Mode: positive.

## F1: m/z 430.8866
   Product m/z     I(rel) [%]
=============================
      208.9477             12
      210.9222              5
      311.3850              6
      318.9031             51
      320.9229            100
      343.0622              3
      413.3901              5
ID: Likely inorganic or metal-containing ion. A better scan would help confirm this. Retention time: 81.3 min.

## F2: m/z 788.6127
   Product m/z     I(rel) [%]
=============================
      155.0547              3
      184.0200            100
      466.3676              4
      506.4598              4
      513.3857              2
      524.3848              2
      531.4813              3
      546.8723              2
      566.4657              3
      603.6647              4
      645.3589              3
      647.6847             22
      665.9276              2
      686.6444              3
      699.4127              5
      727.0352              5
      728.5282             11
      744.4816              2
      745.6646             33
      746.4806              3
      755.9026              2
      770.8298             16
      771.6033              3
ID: Best ion formula, uncertain: C44H87NO8P+. Retention time: 81.2 min.

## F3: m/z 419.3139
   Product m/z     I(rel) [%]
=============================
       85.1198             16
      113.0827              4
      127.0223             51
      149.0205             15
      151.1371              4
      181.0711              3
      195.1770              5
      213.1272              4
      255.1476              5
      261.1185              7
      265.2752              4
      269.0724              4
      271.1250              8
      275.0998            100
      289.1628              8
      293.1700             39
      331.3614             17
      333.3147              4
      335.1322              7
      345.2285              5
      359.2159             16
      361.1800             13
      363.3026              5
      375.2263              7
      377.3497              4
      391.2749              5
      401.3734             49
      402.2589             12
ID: Best ion formula, uncertain: C26H43O4+. A better scan would help confirm this. Some main peaks are unassigned, so the spectrum may be mixed. Retention time: 81.1 min.

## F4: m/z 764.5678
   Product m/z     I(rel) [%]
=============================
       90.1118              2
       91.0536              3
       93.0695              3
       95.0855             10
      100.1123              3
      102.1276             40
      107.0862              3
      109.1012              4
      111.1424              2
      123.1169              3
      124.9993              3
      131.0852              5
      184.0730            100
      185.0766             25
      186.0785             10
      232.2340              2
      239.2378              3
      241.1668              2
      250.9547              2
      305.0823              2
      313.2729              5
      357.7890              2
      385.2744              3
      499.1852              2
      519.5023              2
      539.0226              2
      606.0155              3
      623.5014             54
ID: Fragments with one fitting formula: 102.1276 C6H16N+, 95.0855 C7H11+. Retention time: 81.3 min.

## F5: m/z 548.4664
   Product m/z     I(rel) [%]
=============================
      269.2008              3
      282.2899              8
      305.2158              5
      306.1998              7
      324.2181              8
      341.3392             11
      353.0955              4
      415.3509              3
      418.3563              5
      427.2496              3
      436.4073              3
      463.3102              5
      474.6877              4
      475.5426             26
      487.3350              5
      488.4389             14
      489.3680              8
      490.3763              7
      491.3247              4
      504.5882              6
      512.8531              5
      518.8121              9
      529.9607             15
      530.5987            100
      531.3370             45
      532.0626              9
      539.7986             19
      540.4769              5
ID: Best ion formula, uncertain: C34H62NO4+. A better scan would help confirm this. Some main peaks are unassigned, so the spectrum may be mixed. Retention time: 81.3 min.

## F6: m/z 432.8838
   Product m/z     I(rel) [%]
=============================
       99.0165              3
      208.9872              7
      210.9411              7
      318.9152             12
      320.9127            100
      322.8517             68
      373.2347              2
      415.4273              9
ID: Likely inorganic or metal-containing ion. A better scan would help confirm this. Retention time: 81.1 min.

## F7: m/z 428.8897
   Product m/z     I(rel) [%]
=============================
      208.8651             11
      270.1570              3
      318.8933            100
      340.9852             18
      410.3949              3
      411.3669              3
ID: Likely inorganic or metal-containing ion. Retention time: 81.2 min.

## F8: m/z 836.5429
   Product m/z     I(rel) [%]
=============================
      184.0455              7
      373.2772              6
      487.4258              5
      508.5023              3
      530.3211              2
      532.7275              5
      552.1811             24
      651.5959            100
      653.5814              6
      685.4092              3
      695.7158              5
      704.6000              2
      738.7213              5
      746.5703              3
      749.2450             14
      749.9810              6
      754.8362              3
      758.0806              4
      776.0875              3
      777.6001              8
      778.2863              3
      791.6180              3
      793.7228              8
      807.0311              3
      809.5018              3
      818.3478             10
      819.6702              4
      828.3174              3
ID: A weak lead: PS 40:6, C46H78NO10P, [M+H]+. A better scan would help confirm this. Retention time: 81.1 min.
Fragment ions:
  651.5959 C44H77NO2+•
  487.4258 C29H60O3P+
  184.0455 C4H10NO7+

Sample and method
Organism or sample type: Mus musculus
Instrument: LTQ Orbitrap Velos
Extract: MPLEx chloroform/methanol, lipid phase
Time: 2 days
Material: brain cortex
Treatment: mock (PBS)
Method: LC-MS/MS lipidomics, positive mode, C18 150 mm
Strain: C57BL/6J
Project: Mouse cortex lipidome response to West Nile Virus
Keywords: omics, lipidomics, WNV
